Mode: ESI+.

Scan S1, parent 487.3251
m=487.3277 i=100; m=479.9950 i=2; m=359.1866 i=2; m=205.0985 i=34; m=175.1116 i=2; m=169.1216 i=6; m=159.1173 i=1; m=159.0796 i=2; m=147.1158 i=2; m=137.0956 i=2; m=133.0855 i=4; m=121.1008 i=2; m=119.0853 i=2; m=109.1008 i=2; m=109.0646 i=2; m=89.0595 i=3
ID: By mass alone: 169.1216 C10H17O2+, 109.1008 C8H13+, 109.0646 C7H9O+, 89.0595 C4H9O2+. No confident formula. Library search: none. Elutes at 476 s.

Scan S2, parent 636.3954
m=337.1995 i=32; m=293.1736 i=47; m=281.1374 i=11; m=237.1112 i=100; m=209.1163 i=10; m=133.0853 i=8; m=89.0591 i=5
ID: Formula candidates: C31H58NO12+ (97% of fragment height). Assuming C31H58NO12+: fragment formulas: 337.1995 C19H29O5+, 293.1736 C17H25O4+, 281.1374 C15H21O5+, 237.1112 C13H17O4+, 209.1163 C12H17O3+, 89.0591 C4H9O2+. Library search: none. Elutes at 502 s.

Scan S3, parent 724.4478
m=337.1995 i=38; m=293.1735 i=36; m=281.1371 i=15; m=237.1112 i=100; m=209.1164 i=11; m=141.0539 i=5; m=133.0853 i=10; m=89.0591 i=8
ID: Formula candidates: C35H66NO14+ (100% of fragment height). The first would be C35H62O14 as [M+NH4]+. Assuming C35H66NO14+: assigned ions: 337.1995 C19H29O5+, 293.1735 C17H25O4+, 281.1371 C15H21O5+, 237.1112 C13H17O4+, 209.1164 C12H17O3+, 141.0539 C7H9O3+, 89.0591 C4H9O2+. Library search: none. Elutes at 504 s.

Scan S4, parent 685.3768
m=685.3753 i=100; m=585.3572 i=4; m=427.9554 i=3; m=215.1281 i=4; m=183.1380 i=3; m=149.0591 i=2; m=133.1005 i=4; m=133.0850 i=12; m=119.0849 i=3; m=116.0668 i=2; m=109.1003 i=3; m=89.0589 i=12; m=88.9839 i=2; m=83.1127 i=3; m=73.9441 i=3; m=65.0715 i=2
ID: By mass alone: 119.0849 C9H11+, 109.1003 C8H13+, 89.0589 C4H9O2+. Commonly read as 89.0589 (polyethylene glycol unit), though other structures fit. No confident formula. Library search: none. Elutes at 504 s.

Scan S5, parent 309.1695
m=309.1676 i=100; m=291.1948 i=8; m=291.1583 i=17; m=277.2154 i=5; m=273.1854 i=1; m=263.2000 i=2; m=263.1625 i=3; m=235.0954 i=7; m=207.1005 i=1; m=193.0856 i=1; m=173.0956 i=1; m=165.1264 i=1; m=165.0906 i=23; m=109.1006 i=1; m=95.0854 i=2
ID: Likely formula C17H24O5 ([M+H]+, ion C17H25O5+). Elutes at 513 s.
Peak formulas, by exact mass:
309.1676 = C17H25O5+ (precursor)
291.1583 = C17H23O4+
263.1625 = C16H23O3+
235.0954 = C13H15O4+
207.1005 = C12H15O3+
193.0856 = C11H13O3+
173.0956 = C12H13O+
165.1264 = C11H17O+
165.0906 = C10H13O2+
109.1006 = C8H13+
95.0854 = C7H11+

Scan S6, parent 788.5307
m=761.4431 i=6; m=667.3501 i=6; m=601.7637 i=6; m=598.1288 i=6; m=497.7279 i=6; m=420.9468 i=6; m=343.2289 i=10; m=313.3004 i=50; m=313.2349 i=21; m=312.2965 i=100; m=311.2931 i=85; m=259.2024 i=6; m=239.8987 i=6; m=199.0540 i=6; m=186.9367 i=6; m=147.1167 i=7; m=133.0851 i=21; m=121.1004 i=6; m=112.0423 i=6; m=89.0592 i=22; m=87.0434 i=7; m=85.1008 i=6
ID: By mass alone: 121.1004 C9H13+, 89.0592 C4H9O2+, 87.0434 C4H7O2+, 85.1008 C6H13+. Commonly read as 89.0592 (polyethylene glycol unit), though other structures fit. No confident formula. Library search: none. Elutes at 668 s.

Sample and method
Source given for the study: environmental samples
MS platform: LTQ Orbitrap Elite
Study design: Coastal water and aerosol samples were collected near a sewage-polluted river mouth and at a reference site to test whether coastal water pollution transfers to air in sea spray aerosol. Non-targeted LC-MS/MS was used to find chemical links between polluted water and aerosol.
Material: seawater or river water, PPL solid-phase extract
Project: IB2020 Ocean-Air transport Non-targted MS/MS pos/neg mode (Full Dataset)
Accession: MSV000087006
